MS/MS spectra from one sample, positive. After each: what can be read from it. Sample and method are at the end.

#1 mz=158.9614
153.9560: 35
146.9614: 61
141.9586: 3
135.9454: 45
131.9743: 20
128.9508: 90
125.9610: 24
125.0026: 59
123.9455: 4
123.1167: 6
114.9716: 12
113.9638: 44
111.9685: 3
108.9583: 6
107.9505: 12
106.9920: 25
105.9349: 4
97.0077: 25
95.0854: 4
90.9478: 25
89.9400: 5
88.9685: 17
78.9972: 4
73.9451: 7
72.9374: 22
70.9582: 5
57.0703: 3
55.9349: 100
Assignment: Likely inorganic or metal-containing ion. Confidence 0.80. Retention 88 s.

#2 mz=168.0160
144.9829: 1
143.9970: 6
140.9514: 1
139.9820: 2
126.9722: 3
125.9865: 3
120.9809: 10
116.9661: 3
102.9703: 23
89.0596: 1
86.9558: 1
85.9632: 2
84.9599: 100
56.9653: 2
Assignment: Likely inorganic or metal-containing ion. Confidence 0.80. Retention 85 s.

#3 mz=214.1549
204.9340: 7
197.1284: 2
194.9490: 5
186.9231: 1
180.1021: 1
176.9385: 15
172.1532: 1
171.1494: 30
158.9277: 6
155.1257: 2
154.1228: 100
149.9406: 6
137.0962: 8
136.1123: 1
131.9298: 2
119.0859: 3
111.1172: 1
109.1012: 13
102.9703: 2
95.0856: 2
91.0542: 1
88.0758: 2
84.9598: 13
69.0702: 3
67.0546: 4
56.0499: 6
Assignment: Tentative composition C10H20N3O2+. Confidence 0.82. Retention 87 s.
Annotated peaks: 171.1494 C9H19N2O+; 154.1228 C9H16NO+; 137.0962 C9H13O+; 109.1012 C8H13+; 67.0546 C5H7+; 56.0499 C3H6N+
Possible structures for C10H19N3O2 [M+H]+ (probability): 2-[1-(aminomethyl)cyclohexyl]-N-carbamoylacetamide, NCC1(CC(=O)NC(N)=O)CCCCC1, p=0.12; 6-[(4S,5R)-5-methyl-2-oxoimidazolidin-4-yl]hexanamide, CC1NC(=O)NC1CCCCCC(N)=O, p=0.07; not listed, p=0.81

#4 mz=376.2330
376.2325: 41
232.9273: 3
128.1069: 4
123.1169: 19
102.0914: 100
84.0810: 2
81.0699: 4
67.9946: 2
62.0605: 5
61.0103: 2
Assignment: Tentative composition C18H34NO7+. Confidence 0.58. Retention 88 s.
Annotated peaks: 376.2325 C18H34NO7+ (precursor); 123.1169 C9H15+; 102.0914 C5H12NO+; 62.0605 C2H8NO+

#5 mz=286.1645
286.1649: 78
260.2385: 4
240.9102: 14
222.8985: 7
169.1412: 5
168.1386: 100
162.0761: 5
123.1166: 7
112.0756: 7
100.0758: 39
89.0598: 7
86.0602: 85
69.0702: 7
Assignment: Ranked ion formulas (unconfirmed): C14H24NO5+, score 0.65. Assuming C14H24NO5+: assigned ions: 168.1386 C10H18NO+, 162.0761 C6H12NO4+, 123.1166 C9H15+, 112.0756 C6H10NO+, 100.0758 C5H10NO+, 89.0598 C4H9O2+, 86.0602 C4H8NO+, 69.0702 C5H9+. Retention 91 s.

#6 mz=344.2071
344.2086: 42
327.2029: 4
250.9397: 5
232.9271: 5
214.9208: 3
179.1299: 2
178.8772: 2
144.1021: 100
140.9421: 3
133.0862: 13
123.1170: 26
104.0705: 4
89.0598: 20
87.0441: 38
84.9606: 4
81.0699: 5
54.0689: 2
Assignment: Tentative composition C17H30NO6+. Confidence 0.50. Retention 93 s.
Annotated peaks: 344.2086 C17H30NO6+ (precursor); 144.1021 C7H14NO2+; 133.0862 C6H13O3+; 123.1170 C9H15+; 89.0598 C4H9O2+; 87.0441 C4H7O2+; 81.0699 C6H9+
Possible structures for C17H29NO6 [M+H]+ (probability): CC(=O)OCCN1C(C)(C)CC(OC(=O)CCC(=O)O)CC1(C)C (in silico), p=0.13; not listed, p=0.87

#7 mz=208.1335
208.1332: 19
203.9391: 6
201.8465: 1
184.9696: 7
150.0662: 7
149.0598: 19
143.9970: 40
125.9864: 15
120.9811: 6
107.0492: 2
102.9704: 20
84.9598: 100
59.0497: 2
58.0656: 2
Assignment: Tentative composition C12H18NO2+. Much of the strong signal is not assigned to this ion. Retention 92 s.

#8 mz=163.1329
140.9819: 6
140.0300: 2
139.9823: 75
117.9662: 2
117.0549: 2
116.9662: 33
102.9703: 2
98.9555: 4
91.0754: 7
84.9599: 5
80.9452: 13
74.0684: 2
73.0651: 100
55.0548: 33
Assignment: Tentatively Diethylene glycol diethyl ether, CCOCCOCCOCC (C8H18O3, [M+H]+). Likely class: Organooxygen compounds. Confidence 0.70. Retention 85 s.
Annotated peaks: 91.0754 C4H11O2+; 73.0651 C4H9O+; 55.0548 C4H7+
Possible structures for C8H18O3 [M+H]+ (probability): Diethylene glycol diethyl ether, CCOCCOCCOCC, p=0.70; not listed, p=0.30

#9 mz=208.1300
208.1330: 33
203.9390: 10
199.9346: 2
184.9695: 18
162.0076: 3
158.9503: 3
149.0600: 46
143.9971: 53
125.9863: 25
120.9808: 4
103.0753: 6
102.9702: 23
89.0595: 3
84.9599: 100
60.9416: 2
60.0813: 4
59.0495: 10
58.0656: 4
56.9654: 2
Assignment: Small ions: 103.0753 C5H11O2+, 59.0495 C3H7O+. Retention 81 s.

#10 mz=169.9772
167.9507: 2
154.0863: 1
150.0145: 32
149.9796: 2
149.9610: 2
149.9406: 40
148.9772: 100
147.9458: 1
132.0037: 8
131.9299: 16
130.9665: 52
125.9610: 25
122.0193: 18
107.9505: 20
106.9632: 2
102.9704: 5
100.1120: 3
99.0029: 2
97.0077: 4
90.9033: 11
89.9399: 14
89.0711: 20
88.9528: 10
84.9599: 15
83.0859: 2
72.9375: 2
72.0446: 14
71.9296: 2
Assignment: Likely inorganic or metal-containing ion. Confidence 0.80. Retention 80 s.

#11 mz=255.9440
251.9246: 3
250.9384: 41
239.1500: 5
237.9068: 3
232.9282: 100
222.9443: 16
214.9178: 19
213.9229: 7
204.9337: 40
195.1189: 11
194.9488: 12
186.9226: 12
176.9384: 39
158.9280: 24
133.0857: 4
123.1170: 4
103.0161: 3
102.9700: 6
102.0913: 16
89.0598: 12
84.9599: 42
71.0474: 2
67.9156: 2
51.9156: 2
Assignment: Likely inorganic or metal-containing ion. Confidence 0.80. Retention 86 s.

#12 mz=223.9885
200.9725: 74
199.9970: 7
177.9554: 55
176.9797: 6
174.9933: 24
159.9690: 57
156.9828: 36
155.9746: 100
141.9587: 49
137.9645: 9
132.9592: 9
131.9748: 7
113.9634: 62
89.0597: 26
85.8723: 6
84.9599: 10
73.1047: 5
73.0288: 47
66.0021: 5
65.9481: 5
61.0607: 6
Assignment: Likely inorganic or metal-containing ion. Confidence 0.80. Retention 90 s.

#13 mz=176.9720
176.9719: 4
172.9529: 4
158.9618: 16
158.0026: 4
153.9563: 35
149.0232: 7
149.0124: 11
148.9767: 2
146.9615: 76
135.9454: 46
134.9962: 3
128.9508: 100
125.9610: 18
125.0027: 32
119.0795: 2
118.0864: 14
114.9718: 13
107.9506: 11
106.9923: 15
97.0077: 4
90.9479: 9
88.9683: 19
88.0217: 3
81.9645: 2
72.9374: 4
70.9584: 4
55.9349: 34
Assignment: Likely inorganic or metal-containing ion. Confidence 0.80. Retention 92 s.

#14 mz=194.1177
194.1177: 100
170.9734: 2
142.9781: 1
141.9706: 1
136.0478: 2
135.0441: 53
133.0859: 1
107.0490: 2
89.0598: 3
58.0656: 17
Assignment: Ion C11H16NO2+, likely [M]+ of C11H16NO2; structure open. Confidence 0.88. Retention 80 s.
Annotated peaks: 194.1177 C11H16NO2+ (precursor); 135.0441 C8H7O2+; 58.0656 C3H8N+
Possible structures for C11H16NO2 [M]+ (probability): (4-carboxyphenyl)methyl-trimethylazanium, C[N+](C)(C)Cc1ccc(C(=O)O)cc1, p=0.57; (3-carboxyphenyl)methyl-trimethylazanium, C[N+](C)(C)Cc1cccc(C(=O)O)c1, p=0.06; not listed, p=0.37

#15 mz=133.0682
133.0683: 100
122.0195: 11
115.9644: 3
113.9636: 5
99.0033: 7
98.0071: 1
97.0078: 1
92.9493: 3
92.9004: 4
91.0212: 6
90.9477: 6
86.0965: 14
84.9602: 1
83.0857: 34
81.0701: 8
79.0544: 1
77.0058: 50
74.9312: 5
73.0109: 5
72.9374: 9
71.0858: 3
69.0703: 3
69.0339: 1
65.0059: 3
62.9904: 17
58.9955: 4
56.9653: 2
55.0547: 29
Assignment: Neutral losses: C3H6 to 91.0212, C4H8 to 77.0058. Small ions: 83.0857 C6H11+, 71.0858 C5H11+, 69.0703 C5H9+, 55.0547 C4H7+. Retention 80 s.

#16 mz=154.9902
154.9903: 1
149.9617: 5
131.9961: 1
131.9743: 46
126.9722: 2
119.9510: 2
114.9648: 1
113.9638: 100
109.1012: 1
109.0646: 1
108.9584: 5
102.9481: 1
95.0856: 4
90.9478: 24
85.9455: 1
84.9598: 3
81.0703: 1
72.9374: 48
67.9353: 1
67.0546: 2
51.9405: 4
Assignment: Likely inorganic or metal-containing ion. Confidence 0.80. Retention 90 s.

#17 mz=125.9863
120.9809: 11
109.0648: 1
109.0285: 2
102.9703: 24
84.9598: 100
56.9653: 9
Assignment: Probably not a sample metabolite as such: calcium adduct ion, CaC3H4NO2+. Confidence 0.65. Retention 88 s.

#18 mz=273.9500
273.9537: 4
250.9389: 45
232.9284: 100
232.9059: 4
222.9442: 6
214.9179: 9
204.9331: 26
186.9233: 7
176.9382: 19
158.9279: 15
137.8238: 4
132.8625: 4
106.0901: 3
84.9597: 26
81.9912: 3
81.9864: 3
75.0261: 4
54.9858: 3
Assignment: Likely inorganic or metal-containing ion. Confidence 0.80. Retention 82 s.

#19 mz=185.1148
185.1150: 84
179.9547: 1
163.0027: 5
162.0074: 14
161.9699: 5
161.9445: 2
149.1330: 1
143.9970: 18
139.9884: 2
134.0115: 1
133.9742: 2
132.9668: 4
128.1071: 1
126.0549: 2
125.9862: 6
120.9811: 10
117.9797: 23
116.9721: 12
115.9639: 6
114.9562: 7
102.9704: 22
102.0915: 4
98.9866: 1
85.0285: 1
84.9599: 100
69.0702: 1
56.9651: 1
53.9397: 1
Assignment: Ion formula C8H18NaO3+; adduct and structure open. This ion alone may not settle the call. Much of the strong signal is not assigned to this ion. Retention 87 s.

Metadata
Source given for the study: environmental samples
Mass spectrometer: Q Exactive
Preparation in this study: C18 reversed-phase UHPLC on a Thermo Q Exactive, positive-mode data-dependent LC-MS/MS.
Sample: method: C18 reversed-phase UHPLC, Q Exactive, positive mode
Project: EMP 500 Metabolomics
Accession: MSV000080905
